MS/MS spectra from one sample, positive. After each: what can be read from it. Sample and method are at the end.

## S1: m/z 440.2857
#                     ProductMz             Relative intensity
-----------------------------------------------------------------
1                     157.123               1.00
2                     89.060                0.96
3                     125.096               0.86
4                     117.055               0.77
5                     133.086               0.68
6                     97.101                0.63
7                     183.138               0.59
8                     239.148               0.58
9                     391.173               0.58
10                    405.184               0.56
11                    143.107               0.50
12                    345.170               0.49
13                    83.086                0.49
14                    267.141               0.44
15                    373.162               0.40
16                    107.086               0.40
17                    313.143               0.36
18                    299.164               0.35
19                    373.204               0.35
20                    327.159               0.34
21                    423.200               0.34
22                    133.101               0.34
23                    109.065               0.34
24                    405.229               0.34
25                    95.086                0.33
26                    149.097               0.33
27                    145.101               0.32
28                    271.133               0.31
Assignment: Ion formula probably C20H42NO9+. (p = 0.53). Retention time: 8.8 min.
Annotated peaks: 83.086: C6H11+; 89.060: C4H9O2+; 95.086: C7H11+; 97.101: C7H13+; 107.086: C8H11+; 109.065: C7H9O+; 117.055: C5H9O3+; 125.096: C8H13O+; 133.086: C6H13O3+; 133.101: C10H13+; 143.107: C8H15O2+; 145.101: C11H13+; 149.097: C10H13O+; 157.123: C9H17O2+; 183.138: C11H19O2+

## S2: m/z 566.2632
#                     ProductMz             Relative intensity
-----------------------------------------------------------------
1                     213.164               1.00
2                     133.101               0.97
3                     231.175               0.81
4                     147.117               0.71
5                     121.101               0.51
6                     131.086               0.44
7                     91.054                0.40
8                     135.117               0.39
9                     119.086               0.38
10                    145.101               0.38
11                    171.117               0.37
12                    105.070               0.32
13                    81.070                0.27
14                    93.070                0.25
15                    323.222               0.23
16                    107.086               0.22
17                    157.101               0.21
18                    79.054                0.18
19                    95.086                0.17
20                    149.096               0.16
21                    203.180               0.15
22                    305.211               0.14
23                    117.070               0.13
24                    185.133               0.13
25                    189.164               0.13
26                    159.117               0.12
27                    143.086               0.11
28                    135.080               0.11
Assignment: A weak lead: SQMG 16:4, C25H40O11S, [M+NH4]+. (p = 0.56). Retention time: 8.8 min.
Annotated peaks: 79.054: C6H7+; 81.070: C6H9+; 91.054: C7H7+; 93.070: C7H9+; 95.086: C7H11+; 105.070: C8H9+; 107.086: C8H11+; 117.070: C9H9+; 119.086: C9H11+; 121.101: C9H13+; 131.086: C10H11+; 133.101: C10H13+; 135.080: C9H11O+; 135.117: C10H15+; 143.086: C11H11+; 145.101: C11H13+; 147.117: C11H15+; 149.096: C10H13O+; 157.101: C12H13+; 159.117: C12H15+; 171.117: C13H15+; 185.133: C14H17+; 189.164: C14H21+; 203.180: C15H23+; 213.164: C16H21+; 231.175: C16H23O+; 305.211: C19H29O3+; 323.222: C19H31O4+

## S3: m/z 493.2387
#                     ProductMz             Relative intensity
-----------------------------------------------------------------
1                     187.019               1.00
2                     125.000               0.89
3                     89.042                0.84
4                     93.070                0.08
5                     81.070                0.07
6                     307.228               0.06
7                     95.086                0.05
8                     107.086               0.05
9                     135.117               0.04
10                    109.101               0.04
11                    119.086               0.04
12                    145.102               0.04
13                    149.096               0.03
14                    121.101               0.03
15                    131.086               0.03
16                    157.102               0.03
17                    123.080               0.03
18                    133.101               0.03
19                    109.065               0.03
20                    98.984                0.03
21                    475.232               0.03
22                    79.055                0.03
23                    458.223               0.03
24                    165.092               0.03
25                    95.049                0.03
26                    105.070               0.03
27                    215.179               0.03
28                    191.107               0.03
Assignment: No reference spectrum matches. Formula: undetermined. Small ions: 107.086 C8H11+, 95.086 C7H11+, 93.070 C7H9+, 81.070 C6H9+. Retention time: 8.8 min.

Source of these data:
Source given for the study: Ocean Environmental Samples
MS platform: Q Exactive
This injection: method: Q Exactive
Dataset: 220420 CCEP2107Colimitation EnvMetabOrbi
Tags: Ocean
Repository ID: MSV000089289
